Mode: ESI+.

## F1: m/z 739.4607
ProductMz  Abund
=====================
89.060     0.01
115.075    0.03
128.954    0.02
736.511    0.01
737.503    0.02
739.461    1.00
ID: Composition C38H68NaO12+; not identified further. Another ion of the same compound would help confirm this. Eluted at 456 s.

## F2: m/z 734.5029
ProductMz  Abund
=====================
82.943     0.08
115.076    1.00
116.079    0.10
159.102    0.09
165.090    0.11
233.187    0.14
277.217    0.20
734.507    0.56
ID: [M+NH4]+ of C38H68O12; best candidate, uncertain: CCCCCCCCc1ccc(OCCOCCOCCOCCOCCOCCOCCOCCOCCOCCOC(=O)CCC)cc1. (p = 0.60). Eluted at 456 s.
Possible structures (probability): CCCCCCCCc1ccc(OCCOCCOCCOCCOCCOCCOCCOCCOCCOCCOC(=O)CCC)cc1 as [M+NH4]+: 0.60 | C=COCCOCCOCCOCCOCCOCCOCCOCCOCCOCCOCCOc1ccc(CCCCCCCC)cc1 as [M+NH4]+: 0.05 | CCCCCCCCc1ccc(OCCOCCOCCOCCOCCOCCOCCOCCOCCOCCOCCOCCN)cc1 as [M+H]+: 0.04 | CCCC(=O)OCCOCCOCCOCCOCCOCCOCCOCCOCCOCCOc1ccc(C(C)(C)CC(C)(C)C)cc1 as [M+NH4]+ (in silico): 0.03 | other: 0.28
Assigned peaks: 115.076 C6H11O2+ | 159.102 C8H15O3+ | 277.217 C18H29O2+ | 734.507 C38H72NO12+ (precursor)

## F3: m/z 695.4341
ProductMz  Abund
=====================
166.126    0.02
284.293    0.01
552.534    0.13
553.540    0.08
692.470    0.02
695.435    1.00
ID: Composition C36H64NaO11+; not identified further. Another ion of the same compound would help confirm this. Eluted at 457 s.

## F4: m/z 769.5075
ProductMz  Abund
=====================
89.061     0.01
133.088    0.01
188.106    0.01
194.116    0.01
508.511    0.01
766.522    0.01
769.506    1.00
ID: Tentative composition C40H74NaO12+. Another ion of the same compound would help confirm this. Eluted at 459 s.

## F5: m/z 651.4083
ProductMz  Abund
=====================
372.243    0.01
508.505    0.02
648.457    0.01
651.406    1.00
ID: Composition C34H60NaO10+; not identified further. Another ion of the same compound would help confirm this. Eluted at 460 s.

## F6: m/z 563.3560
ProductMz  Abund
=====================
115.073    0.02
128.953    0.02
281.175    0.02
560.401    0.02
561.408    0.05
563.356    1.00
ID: Tentative composition C30H52NaO8+. Eluted at 466 s.

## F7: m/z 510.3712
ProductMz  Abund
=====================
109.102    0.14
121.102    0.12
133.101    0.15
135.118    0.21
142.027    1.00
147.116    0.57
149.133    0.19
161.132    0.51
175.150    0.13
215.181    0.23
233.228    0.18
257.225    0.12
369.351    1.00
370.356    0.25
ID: [M+H]+ of C29H52NO4P; best candidate, uncertain: CC(C)CCCC(C)C1CCC2C3CC=C4CC(OP(=O)(O)OCCN)CCC4(C)C3CCC12C. (p = 0.57). Eluted at 476 s.
Possible structures for C29H52NO4P [M+H]+ (probability): CC(C)CCCC(C)C1CCC2C3CC=C4CC(OP(=O)(O)OCCN)CCC4(C)C3CCC12C: 0.57 | CC(C)CCCC(C)C1CCC2C3CC=C4CC(NCCOP(=O)(O)O)CCC4(C)C3CCC12C (in silico): 0.04 | other: 0.39
Assigned peaks: 109.102 C8H13+ | 121.102 C9H13+ | 133.101 C10H13+ | 135.118 C10H15+ | 142.027 C2H9NO4P+ | 147.116 C11H15+ | 149.133 C11H17+ | 161.132 C12H17+

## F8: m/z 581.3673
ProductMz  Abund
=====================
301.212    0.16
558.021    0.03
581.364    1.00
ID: Tentative composition C30H54NaO9+. Another ion of the same compound would help confirm this. Eluted at 492 s.

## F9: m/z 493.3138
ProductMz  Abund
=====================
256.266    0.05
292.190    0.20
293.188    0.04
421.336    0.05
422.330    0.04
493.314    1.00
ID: Tentative composition C26H46NaO7+. Another ion of the same compound would help confirm this. Eluted at 514 s.

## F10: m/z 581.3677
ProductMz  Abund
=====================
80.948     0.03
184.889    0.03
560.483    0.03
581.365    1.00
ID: Tentative composition C30H54NaO9+. Another ion of the same compound would help confirm this. Eluted at 527 s.

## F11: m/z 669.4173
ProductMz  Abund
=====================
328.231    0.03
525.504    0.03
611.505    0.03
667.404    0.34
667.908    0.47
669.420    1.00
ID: Tentative composition C34H62NaO11+. Another ion of the same compound would help confirm this. Eluted at 531 s.

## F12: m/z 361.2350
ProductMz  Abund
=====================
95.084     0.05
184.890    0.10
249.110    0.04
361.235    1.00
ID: Tentative composition C20H34NaO4+. Eluted at 536 s.

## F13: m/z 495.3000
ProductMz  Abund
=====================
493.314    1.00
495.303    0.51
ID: Tentative composition C33H39N2O2+. This scan alone may not settle the call. Some main peaks are unassigned, so the spectrum may be mixed. Eluted at 543 s.

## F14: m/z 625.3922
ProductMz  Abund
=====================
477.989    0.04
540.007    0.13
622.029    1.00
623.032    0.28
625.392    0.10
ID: Tentative composition C32H58NaO10+. Another ion of the same compound would help confirm this. Some main peaks are unassigned, so the spectrum may be mixed. Eluted at 552 s.

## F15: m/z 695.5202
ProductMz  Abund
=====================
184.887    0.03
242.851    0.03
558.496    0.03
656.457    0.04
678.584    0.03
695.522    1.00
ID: Tentative composition C42H72NaO6+. This scan alone may not settle the call. Eluted at 560 s.

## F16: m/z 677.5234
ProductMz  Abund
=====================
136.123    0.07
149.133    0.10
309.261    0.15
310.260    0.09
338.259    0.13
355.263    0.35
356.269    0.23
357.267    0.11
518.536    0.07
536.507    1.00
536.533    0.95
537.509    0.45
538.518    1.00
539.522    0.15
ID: Tentative composition C36H74N2O7P+. (p = 0.56). Eluted at 561 s.
Assigned peaks: 149.133 C11H17+ | 355.263 C24H35O2+

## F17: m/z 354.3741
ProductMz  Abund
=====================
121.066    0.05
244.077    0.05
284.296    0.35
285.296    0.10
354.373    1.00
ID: Likely amylamine-C18:0, CCCCCCCCCCCCCCCCCC(=O)NCCCCC or a close isomer (C23H47NO, [M+H]+). (p = 0.74). Eluted at 562 s.
Possible structures for C23H47NO [M+H]+ (probability): amylamine-C18:0, CCCCCCCCCCCCCCCCCC(=O)NCCCCC: 0.23 | N-pentan-3-yloctadecanamide, CCCCCCCCCCCCCCCCCC(=O)NC(CC)CC: 0.04 | other: 0.73
Assigned peaks: 284.296 C18H38NO+ | 354.373 C23H48NO+ (precursor)

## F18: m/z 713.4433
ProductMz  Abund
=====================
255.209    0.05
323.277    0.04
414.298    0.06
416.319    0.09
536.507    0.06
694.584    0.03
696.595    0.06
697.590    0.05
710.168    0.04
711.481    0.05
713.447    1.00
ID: Tentative composition C36H66NaO12+. Another ion of the same compound would help confirm this. Eluted at 562 s.

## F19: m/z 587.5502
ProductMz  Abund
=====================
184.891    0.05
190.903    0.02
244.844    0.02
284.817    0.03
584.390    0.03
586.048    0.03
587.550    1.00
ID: Composition C36H72N2NaO2+; not identified further. Another ion of the same compound would help confirm this. Eluted at 564 s.

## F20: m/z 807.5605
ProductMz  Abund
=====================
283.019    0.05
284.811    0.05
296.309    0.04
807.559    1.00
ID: Composition C44H80NaO11+; not identified further. Another ion of the same compound would help confirm this. Eluted at 567 s.

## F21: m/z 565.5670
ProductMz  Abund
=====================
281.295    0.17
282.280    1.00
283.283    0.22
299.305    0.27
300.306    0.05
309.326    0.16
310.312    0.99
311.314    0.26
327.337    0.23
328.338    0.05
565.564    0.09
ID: Likely N-[2-(hexadecanoylamino)ethyl]octadecanamide, CCCCCCCCCCCCCCCCCC(=O)NCCNC(=O)CCCCCCCCCCCCCCC or a close isomer (C36H72N2O2, [M+H]+). (p = 0.73). Eluted at 570 s.
Possible structures for C36H72N2O2 [M+H]+ (probability): N-[2-(hexadecanoylamino)ethyl]octadecanamide, CCCCCCCCCCCCCCCCCC(=O)NCCNC(=O)CCCCCCCCCCCCCCC: 0.73 | other: 0.27
Assigned peaks: 281.295 C18H37N2+ | 282.280 C18H36NO+ | 309.326 C20H41N2+ | 310.312 C20H40NO+ | 327.337 C20H43N2O+ | 565.564 C36H73N2O2+ (precursor)

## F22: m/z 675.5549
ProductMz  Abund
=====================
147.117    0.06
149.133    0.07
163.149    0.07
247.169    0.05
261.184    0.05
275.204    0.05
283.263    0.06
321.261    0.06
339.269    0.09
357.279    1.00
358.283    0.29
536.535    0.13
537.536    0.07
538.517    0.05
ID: Ion C42H75O6+, likely [M+H]+ of C42H74O6; structure open. Likely class: Steroids and steroid derivatives. (p = 0.87). Eluted at 574 s.
Possible structures for C42H74O6 [M+H]+ (probability): CCCCCCC(O)CCCCCCCCCCC(=O)OC1CCC2(C)C(CCC3C2CC(O)C2(C)C(C(C)CCC(=O)O)CCC32)C1 (in silico): 0.08 | CCCCCCC(O)CCCCCCCCCCC(=O)OC1CCC2(C)C(C1)CC(O)C1C2CCC2(C)C(C(C)CCC(=O)O)CCC12 (in silico): 0.06 | other: 0.86
Assigned peaks: 147.117 C11H15+ | 149.133 C11H17+ | 163.149 C12H19+ | 247.169 C16H23O2+ | 261.184 C17H25O2+ | 283.263 C18H35O2+ | 339.269 C24H35O+ | 357.279 C24H37O2+

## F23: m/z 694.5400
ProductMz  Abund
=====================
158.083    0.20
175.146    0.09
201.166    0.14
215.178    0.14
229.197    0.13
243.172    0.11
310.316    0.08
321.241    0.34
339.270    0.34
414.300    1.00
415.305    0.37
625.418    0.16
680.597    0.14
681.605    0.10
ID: Unassigned. Eluted at 577 s.

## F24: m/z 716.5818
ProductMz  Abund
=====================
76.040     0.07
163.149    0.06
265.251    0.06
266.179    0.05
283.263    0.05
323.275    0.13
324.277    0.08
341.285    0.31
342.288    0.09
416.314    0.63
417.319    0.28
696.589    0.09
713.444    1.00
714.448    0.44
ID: Tentative composition C44H78NO6+. This scan alone may not settle the call. Eluted at 580 s.

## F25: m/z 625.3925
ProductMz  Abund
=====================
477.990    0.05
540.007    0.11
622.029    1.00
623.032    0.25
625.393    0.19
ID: Tentative composition C32H58NaO10+. Another ion of the same compound would help confirm this. Some main peaks are unassigned, so the spectrum may be mixed. Eluted at 585 s.

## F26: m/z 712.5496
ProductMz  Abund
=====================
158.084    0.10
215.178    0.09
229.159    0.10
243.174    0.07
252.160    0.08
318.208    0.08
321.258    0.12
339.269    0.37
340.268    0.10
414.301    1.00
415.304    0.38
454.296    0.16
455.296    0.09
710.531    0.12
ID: Tentatively CCCCCC=CCC=CCCCCCCCC(=O)OC1CCC2(C)C(CCC3C2CC(O)C2(C)C(C(C)CCC(=O)NCC(=O)O)CCC32)C1 or a related isomer (C44H73NO6, [M+H]+). (p = 0.58). Eluted at 588 s.
Possible structures for C44H73NO6 [M+H]+ (probability): CCCCCC=CCC=CCCCCCCCC(=O)OC1CCC2(C)C(CCC3C2CC(O)C2(C)C(C(C)CCC(=O)NCC(=O)O)CCC32)C1: 0.58 | other: 0.42
Assigned peaks: 229.159 C16H21O+ | 243.174 C17H23O+ | 252.160 C14H22NO3+ | 318.208 C19H28NO3+ | 321.258 C24H33+ | 339.269 C24H35O+ | 414.301 C26H40NO3+ | 454.296 C28H40NO4+

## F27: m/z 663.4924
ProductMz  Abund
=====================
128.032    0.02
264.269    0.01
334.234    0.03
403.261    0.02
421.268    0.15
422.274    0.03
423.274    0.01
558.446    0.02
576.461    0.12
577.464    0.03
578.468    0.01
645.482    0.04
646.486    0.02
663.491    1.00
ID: Tentatively Topostin D (D640), CCCCCCCCCCCCCC(CC(=O)NCC(=O)NC(CO)C(=O)O)OC(=O)CCCCCCCCCCCC(C)C or a related isomer (C36H68N2O7, [M+Na]+). (p = 0.52). Eluted at 590 s.
Possible structures for C36H68N2O7 [M+Na]+ (probability): CC(C)CCCCCCCCCCCC(=O)OC(CCCCCCCCCCC(C)C)CC(=O)NCC(=O)NC(CO)C(=O)O: 0.30 | Topostin D (D640), CCCCCCCCCCCCCC(CC(=O)NCC(=O)NC(CO)C(=O)O)OC(=O)CCCCCCCCCCCC(C)C: 0.11 | NAGlySer 15:0/16:0, CCCCCCCCCCCCCCC(=O)OC(CCCCCCCC)CCCCCCC(=O)NCC(=O)NC(CO)C(=O)O: 0.04 | CC(C)CCCCCCCCCCCC(CC(=O)NCC(=O)NC(CO)C(=O)O)OC(=O)CCCCCCCCCCC(C)C (in silico): 0.03 | other: 0.52
Assigned peaks: 128.032 C3H7NNaO3+ | 264.269 C18H34N+ | 421.268 C21H38N2NaO5+ | 645.482 C36H66N2NaO6+ | 663.491 C36H68N2NaO7+ (precursor)

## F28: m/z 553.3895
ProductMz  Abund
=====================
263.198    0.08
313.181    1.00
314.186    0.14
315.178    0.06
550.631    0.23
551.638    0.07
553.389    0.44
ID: Tentative composition C30H58NaO5S+. (p = 0.71). Eluted at 590 s.
Possible structures for C30H58O5S [M+Na]+ (probability): Didodecyl 3,3'-sulphinylbispropionate, CCCCCCCCCCCCOC(=O)CC[S+]([O-])CCC(=O)OCCCCCCCCCCCC: 0.37 | other: 0.63
Assigned peaks: 263.198 C15H28NaO2+ | 313.181 C15H30NaO3S+ | 553.389 C30H58NaO5S+ (precursor)

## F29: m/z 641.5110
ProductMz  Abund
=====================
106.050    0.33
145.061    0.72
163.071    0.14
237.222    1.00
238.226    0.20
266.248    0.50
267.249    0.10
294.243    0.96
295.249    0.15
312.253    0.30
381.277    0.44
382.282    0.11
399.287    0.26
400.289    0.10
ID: Ion C36H69N2O7+, likely [M+H]+ of C36H68N2O7; structure open. Likely class: Carboxylic acids and derivatives. (p = 0.99). Eluted at 590 s.
Possible structures for C36H68N2O7 [M+H]+ (probability): Topostin D (D640), CCCCCCCCCCCCCC(CC(=O)NCC(=O)NC(CO)C(=O)O)OC(=O)CCCCCCCCCCCC(C)C: 0.21 | CC(C)CCCCCCCCCCCC(=O)OC(CCCCCCCCCCC(C)C)CC(=O)NCC(=O)NC(CO)C(=O)O: 0.20 | NAGlySer 15:0/16:0, CCCCCCCCCCCCCCC(=O)OC(CCCCCCCC)CCCCCCC(=O)NCC(=O)NC(CO)C(=O)O: 0.13 | other: 0.46
Assigned peaks: 106.050 C3H8NO3+ | 145.061 C5H9N2O3+ | 163.071 C5H11N2O4+ | 237.222 C16H29O+ | 266.248 C17H32NO+ | 294.243 C18H32NO2+ | 312.253 C18H34NO3+

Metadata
Source: Homo sapiens
Mass spectrometer: maXis
Preparation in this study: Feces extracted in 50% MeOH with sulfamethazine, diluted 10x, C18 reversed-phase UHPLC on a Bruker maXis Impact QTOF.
Material: feces
Clinical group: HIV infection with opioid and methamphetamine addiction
Treatment: with buffer
Extract: 50% methanol
Method: C18 RP-UHPLC, Bruker maXis Impact
Title: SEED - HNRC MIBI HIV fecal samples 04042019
Keywords: CMI, SEED, HIV, fecal, Human
